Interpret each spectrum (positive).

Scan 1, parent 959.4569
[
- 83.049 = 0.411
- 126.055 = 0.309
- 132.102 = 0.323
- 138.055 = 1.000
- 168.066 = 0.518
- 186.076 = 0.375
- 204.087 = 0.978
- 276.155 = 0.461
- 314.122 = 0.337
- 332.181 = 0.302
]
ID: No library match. Formula: undetermined. RT 1.8 min.

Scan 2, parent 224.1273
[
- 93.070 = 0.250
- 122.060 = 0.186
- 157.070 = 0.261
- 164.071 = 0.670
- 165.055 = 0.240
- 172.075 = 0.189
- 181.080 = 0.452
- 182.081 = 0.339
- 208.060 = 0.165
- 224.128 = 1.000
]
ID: Tentative composition C12H18NO3+. RT 1.9 min.
Peak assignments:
- m/z 93.070 C7H9+
- m/z 122.060 C7H8NO+
- m/z 164.071 C9H10NO2+
- m/z 165.055 C9H9O3+
- m/z 172.075 C11H10NO+
- m/z 182.081 C9H12NO3+
- m/z 224.128 C12H18NO3+ precursor

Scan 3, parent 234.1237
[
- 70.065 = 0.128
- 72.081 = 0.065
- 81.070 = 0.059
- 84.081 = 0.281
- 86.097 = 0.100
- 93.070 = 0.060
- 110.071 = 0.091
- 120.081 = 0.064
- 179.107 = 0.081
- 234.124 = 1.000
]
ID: Tentative composition C12H16N3O2+. A better scan would help confirm this. RT 1.9 min.
Peak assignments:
- m/z 70.065 C4H8N+
- m/z 72.081 C4H10N+
- m/z 81.070 C6H9+
- m/z 84.081 C5H10N+
- m/z 86.097 C5H12N+
- m/z 93.070 C7H9+
- m/z 110.071 C5H8N3+
- m/z 120.081 C8H10N+
- m/z 179.107 C11H15O2+
- m/z 234.124 C12H16N3O2+ precursor

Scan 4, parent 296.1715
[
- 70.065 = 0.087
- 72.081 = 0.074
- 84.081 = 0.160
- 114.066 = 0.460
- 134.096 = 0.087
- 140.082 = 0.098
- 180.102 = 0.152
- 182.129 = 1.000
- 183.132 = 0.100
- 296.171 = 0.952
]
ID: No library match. Formula candidates: C13H22N5O3+ 0.19. Small ions: 140.082 C6H10N3O+, 134.096 C9H12N+, 84.081 C5H10N+, 72.081 C4H10N+, 70.065 C4H8N+. Possible markers: 84.081 (lysine or pipecolate immonium). RT 1.9 min.

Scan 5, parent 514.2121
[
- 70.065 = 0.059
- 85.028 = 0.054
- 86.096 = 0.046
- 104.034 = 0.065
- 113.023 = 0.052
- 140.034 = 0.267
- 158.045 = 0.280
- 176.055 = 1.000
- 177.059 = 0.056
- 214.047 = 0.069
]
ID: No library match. Formula: undetermined. Small ions: 140.034 C6H6NO3+, 113.023 C5H5O3+, 104.034 C3H6NO3+, 85.028 C4H5O2+, 70.065 C4H8N+. RT 2.0 min.

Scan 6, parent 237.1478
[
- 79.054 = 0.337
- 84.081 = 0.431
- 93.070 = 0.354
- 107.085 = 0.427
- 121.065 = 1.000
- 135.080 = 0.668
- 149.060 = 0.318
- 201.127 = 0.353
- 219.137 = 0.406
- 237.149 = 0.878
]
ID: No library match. Formula: undetermined. Neutral losses: H2O to 219.137, 2 H2O to 201.127. Small ions: 107.085 C8H11+, 93.070 C7H9+, 84.081 C5H10N+, 79.054 C6H7+. Possible markers: 84.081 (lysine or pipecolate immonium). RT 1.9 min.

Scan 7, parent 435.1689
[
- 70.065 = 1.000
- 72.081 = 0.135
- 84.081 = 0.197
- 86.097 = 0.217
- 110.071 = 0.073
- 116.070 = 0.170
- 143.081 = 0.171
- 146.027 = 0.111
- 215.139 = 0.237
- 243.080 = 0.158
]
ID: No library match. Formula candidates: C20H27N4O5S+ 0.53. If right, neutral C20H26N4O5S, [M+H]+. Assuming C20H27N4O5S+: assigned ions: 215.139 C10H19N2O3+, 146.027 C5H8NO2S+, 143.081 C6H11N2O2+, 116.070 C5H10NO2+, 110.071 C5H8N3+, 86.097 C5H12N+, 84.081 C5H10N+, 72.081 C4H10N+, 70.065 C4H8N+. RT 1.9 min.

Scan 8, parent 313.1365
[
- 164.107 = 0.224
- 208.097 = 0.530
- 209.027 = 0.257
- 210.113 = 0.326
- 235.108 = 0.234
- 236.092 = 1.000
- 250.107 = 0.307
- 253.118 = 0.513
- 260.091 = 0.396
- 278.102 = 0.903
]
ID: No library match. Formula: undetermined. RT 1.9 min.

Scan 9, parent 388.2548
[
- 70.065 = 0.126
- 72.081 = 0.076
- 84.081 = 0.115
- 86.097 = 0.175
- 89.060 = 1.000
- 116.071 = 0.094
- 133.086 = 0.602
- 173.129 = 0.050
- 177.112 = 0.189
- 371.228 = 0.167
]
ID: [M+NH4]+ of C16H34O9, probably Octaethylene glycol, OCCOCCOCCOCCOCCOCCOCCOCCO. Class: Organooxygen compounds. RT 2.0 min.
Structure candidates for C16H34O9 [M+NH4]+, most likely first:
- Octaethylene glycol, OCCOCCOCCOCCOCCOCCOCCOCCO (0.88)
- not listed (0.12)
Peak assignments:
- m/z 89.060 C4H9O2+
- m/z 177.112 C8H17O4+
- m/z 371.228 C16H35O9+

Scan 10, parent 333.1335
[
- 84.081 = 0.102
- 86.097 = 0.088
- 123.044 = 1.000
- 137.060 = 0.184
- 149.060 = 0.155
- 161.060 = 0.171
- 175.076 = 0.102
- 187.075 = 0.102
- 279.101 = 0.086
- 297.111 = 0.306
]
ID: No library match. Formula candidates: C10H27N2O6P2+ 0.40. Neutral losses: 2 H2O to 297.111, C6H10O4 to 187.075. Small ions: 86.097 C5H12N+, 84.081 C5H10N+. RT 2.0 min.

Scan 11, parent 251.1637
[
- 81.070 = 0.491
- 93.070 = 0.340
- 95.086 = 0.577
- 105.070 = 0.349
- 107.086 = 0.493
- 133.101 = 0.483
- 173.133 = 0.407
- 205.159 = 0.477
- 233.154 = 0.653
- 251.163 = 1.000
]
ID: Ion C15H23O3+, likely [M+H]+ of C15H22O3; structure open. RT 1.9 min.
Peak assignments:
- m/z 81.070 C6H9+
- m/z 93.070 C7H9+
- m/z 95.086 C7H11+
- m/z 105.070 C8H9+
- m/z 107.086 C8H11+
- m/z 173.133 C13H17+
- m/z 205.159 C14H21O+
- m/z 233.154 C15H21O2+
- m/z 251.163 C15H23O3+ precursor

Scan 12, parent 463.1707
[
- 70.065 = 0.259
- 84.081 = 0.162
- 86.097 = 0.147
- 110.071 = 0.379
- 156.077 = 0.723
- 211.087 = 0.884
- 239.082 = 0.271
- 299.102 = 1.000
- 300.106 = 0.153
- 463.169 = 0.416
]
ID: Likely metal adduct ion. RT 1.8 min.

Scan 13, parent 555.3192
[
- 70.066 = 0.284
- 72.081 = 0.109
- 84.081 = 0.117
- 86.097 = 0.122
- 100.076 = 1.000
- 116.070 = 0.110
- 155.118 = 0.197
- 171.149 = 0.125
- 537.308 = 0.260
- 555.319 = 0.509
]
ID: Ion C30H43N4O6+, likely [M+H]+ of C30H42N4O6; structure open. A better scan would help confirm this. RT 2.0 min.
Peak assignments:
- m/z 70.066 C4H8N+
- m/z 72.081 C4H10N+
- m/z 84.081 C5H10N+
- m/z 86.097 C5H12N+
- m/z 100.076 C5H10NO+
- m/z 116.070 C5H10NO2+
- m/z 155.118 C8H15N2O+
- m/z 171.149 C9H19N2O+
- m/z 537.308 C30H41N4O5+
- m/z 555.319 C30H43N4O6+ precursor

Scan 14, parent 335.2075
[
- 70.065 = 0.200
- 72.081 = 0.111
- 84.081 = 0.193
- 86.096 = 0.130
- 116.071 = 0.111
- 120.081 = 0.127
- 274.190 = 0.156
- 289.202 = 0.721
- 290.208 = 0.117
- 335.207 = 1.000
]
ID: Tentative composition C17H27N4O3+. A better scan would help confirm this. RT 1.9 min.
Peak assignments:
- m/z 70.065 C4H8N+
- m/z 72.081 C4H10N+
- m/z 84.081 C5H10N+
- m/z 86.096 C5H12N+
- m/z 116.071 C5H10NO2+
- m/z 120.081 C8H10N+
- m/z 274.190 C16H24N3O+
- m/z 289.202 C16H25N4O+
- m/z 335.207 C17H27N4O3+ precursor

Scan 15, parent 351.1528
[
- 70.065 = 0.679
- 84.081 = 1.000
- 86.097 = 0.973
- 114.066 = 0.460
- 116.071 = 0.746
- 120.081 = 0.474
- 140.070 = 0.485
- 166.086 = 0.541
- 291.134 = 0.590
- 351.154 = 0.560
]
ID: Tentative composition C17H23N2O6+. RT 1.9 min.
Peak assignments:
- m/z 70.065 C4H8N+
- m/z 84.081 C5H10N+
- m/z 86.097 C5H12N+
- m/z 116.071 C5H10NO2+
- m/z 120.081 C8H10N+
- m/z 140.070 C7H10NO2+
- m/z 166.086 C9H12NO2+
- m/z 291.134 C15H19N2O4+
- m/z 351.154 C17H23N2O6+ precursor

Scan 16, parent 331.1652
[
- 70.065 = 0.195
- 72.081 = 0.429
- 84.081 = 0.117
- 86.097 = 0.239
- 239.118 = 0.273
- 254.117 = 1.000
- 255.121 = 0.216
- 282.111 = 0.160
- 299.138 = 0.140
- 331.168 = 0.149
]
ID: Ion C18H23N2O4+, likely [M+H]+ of C18H22N2O4; structure open. A better scan would help confirm this. RT 1.9 min.
Peak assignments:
- m/z 70.065 C4H8N+
- m/z 72.081 C4H10N+
- m/z 84.081 C5H10N+
- m/z 86.097 C5H12N+
- m/z 239.118 C15H15N2O+
- m/z 254.117 C16H16NO2+
- m/z 282.111 C17H16NO3+
- m/z 299.138 C17H19N2O3+
- m/z 331.168 C18H23N2O4+ precursor

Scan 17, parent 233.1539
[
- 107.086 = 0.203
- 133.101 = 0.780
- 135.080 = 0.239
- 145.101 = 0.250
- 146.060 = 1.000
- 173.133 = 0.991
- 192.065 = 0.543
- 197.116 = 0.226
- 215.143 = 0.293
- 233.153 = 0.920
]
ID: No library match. Formula: undetermined. Neutral losses: H2O to 215.143, C2H4O2 to 173.133. Small ions: 173.133 C13H17+, 145.101 C11H13+, 107.086 C8H11+. RT 2.0 min.

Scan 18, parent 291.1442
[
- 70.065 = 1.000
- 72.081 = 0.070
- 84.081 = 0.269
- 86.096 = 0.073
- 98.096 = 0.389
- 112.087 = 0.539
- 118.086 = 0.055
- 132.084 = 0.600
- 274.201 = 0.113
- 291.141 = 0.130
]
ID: Tentative composition C14H19N4O3+. The call may need more than this one scan. RT 1.9 min.
Structure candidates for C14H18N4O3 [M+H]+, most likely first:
- N=C(N)NCC(O)CC(=O)NC(=O)C=Cc1ccccc1 (in silico) (0.13)
- not listed (0.87)
Peak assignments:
- m/z 70.065 C4H8N+
- m/z 72.081 C4H10N+
- m/z 84.081 C5H10N+
- m/z 86.096 C5H12N+
- m/z 98.096 C6H12N+
- m/z 112.087 C5H10N3+
- m/z 118.086 C5H12NO2+

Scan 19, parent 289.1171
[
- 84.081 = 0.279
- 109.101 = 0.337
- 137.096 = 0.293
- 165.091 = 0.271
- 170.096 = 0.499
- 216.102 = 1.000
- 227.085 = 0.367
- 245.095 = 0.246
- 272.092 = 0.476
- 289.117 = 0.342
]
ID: Ion C15H17N2O4+, likely [M+H]+ of C15H16N2O4; structure open. RT 1.9 min.
Peak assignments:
- m/z 84.081 C5H10N+
- m/z 109.101 C8H13+
- m/z 137.096 C9H13O+
- m/z 165.091 C10H13O2+
- m/z 170.096 C12H12N+
- m/z 216.102 C13H14NO2+
- m/z 272.092 C15H14NO4+
- m/z 289.117 C15H17N2O4+ precursor

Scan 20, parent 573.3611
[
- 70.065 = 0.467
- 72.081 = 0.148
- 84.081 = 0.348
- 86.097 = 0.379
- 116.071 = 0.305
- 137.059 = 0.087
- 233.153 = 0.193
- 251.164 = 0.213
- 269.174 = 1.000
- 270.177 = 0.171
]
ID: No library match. Formula: undetermined. Small ions: 116.071 C5H10NO2+, 86.097 C5H12N+, 84.081 C5H10N+, 72.081 C4H10N+, 70.065 C4H8N+. Possible markers: 86.097 (leucine or isoleucine immonium), 84.081 (lysine or pipecolate immonium), 70.065 (proline immonium). RT 2.0 min.

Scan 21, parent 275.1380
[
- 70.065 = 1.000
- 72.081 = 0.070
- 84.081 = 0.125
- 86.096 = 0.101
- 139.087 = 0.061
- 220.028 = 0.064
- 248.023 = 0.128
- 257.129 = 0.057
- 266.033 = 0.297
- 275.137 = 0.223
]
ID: Ion C15H19N2O3+, likely [M+H]+ of C15H18N2O3; structure open. A better scan would help confirm this. RT 1.9 min.
Peak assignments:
- m/z 70.065 C4H8N+
- m/z 72.081 C4H10N+
- m/z 84.081 C5H10N+
- m/z 86.096 C5H12N+
- m/z 139.087 C7H11N2O+
- m/z 257.129 C15H17N2O2+
- m/z 275.137 C15H19N2O3+ precursor

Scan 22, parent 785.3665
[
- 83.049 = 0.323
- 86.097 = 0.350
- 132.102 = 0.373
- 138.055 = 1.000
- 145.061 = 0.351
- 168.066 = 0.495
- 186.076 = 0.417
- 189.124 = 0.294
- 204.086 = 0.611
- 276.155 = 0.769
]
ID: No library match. Formula: undetermined. Small ions: 145.061 C5H9N2O3+, 86.097 C5H12N+, 83.049 C5H7O+. Possible markers: 86.097 (leucine or isoleucine immonium). RT 1.8 min.

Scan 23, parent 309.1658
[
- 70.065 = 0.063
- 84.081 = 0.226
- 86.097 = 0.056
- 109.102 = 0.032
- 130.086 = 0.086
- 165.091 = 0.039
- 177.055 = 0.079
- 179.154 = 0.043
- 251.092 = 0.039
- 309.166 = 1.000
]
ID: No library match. Formula: undetermined. Small ions: 109.102 C8H13+, 86.097 C5H12N+, 84.081 C5H10N+, 70.065 C4H8N+. Possible markers: 86.097 (leucine or isoleucine immonium), 84.081 (lysine or pipecolate immonium), 70.065 (proline immonium). RT 2.0 min.

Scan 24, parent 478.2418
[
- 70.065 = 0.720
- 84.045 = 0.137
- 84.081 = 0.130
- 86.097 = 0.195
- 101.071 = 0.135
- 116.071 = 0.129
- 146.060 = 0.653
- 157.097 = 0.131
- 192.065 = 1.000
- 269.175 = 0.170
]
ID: Tentative composition C20H36N3O10+. The call may need more than this one scan. RT 2.0 min.
Peak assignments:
- m/z 70.065 C4H8N+
- m/z 84.045 C4H6NO+
- m/z 84.081 C5H10N+
- m/z 86.097 C5H12N+
- m/z 101.071 C4H9N2O+
- m/z 116.071 C5H10NO2+
- m/z 146.060 C9H8NO+
- m/z 157.097 C7H13N2O2+
- m/z 192.065 C10H10NO3+
- m/z 269.175 C15H25O4+

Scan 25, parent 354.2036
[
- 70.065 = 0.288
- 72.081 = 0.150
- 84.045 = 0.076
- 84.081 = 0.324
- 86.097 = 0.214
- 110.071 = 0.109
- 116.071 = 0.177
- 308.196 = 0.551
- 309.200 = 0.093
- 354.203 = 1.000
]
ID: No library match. Formula candidates: C17H28N3O5+ 0.32. Small ions: 116.071 C5H10NO2+, 86.097 C5H12N+, 84.081 C5H10N+, 84.045 C4H6NO+, 72.081 C4H10N+, 70.065 C4H8N+. Possible markers: 86.097 (leucine or isoleucine immonium), 84.081 (lysine or pipecolate immonium), 70.065 (proline immonium). RT 1.9 min.

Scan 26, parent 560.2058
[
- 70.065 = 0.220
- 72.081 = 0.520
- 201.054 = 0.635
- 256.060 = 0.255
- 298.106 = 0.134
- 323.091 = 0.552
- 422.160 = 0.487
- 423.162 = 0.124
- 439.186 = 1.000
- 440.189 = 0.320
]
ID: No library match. Formula: undetermined. Small ions: 72.081 C4H10N+, 70.065 C4H8N+. Possible markers: 70.065 (proline immonium). RT 1.9 min.

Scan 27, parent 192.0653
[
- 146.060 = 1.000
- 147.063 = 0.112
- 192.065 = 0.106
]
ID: [M+H]+ of C10H9NO3; best candidate, uncertain: 5-hydroxyindole-3-acetic acid, O=C(O)Cc1c[nH]c2ccc(O)cc12. Class: Indoles and derivatives. RT 1.9 min.
Structure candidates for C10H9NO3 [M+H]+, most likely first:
- 5-hydroxyindole-3-acetic acid, O=C(O)Cc1c[nH]c2ccc(O)cc12 (0.56)
- (2-oxo-2,3-dihydro-1H-indol-3-yl)acetic acid, O=C(O)CC1C(O)=Nc2ccccc21 (0.07)
- not listed (0.37)
Peak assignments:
- m/z 146.060 C9H8NO+
- m/z 192.065 C10H10NO3+ precursor

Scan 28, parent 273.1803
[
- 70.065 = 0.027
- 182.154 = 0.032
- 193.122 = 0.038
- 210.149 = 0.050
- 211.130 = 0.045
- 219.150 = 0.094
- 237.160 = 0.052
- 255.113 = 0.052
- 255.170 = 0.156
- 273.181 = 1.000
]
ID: Tentative composition C13H25N2O4+. A better scan would help confirm this. RT 2.0 min.
Peak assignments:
- m/z 70.065 C4H8N+
- m/z 182.154 C11H20NO+
- m/z 193.122 C12H17O2+
- m/z 210.149 C12H20NO2+
- m/z 219.150 C13H19N2O+
- m/z 237.160 C13H21N2O2+
- m/z 255.170 C13H23N2O3+
- m/z 273.181 C13H25N2O4+ precursor

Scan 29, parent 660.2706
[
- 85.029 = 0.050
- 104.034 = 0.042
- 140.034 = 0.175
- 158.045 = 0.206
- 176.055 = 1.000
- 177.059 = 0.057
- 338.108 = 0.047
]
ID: Tentative composition C26H46NO18+. Class: Organooxygen compounds. RT 2.0 min.
Peak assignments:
- m/z 85.029 C4H5O2+
- m/z 104.034 C3H6NO3+
- m/z 140.034 C6H6NO3+
- m/z 158.045 C6H8NO4+
- m/z 176.055 C6H10NO5+
- m/z 338.108 C12H20NO10+

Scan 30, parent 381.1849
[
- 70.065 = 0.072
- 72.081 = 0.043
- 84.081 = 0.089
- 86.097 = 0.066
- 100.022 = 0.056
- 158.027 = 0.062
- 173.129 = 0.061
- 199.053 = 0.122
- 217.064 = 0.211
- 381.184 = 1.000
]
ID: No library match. Formula candidates: C19H29N2O4S+ 0.11. Small ions: 86.097 C5H12N+, 84.081 C5H10N+, 72.081 C4H10N+, 70.065 C4H8N+. Possible markers: 86.097 (leucine or isoleucine immonium), 84.081 (lysine or pipecolate immonium), 70.065 (proline immonium). RT 1.8 min.

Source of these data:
Organism or sample type: Mus musculus
MS platform: Q Exactive
Preparation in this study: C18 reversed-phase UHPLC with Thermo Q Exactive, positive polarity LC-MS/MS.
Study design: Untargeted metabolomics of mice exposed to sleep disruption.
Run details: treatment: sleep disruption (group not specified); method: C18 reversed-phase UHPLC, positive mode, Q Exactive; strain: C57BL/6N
Dataset: ONR MouseStudy
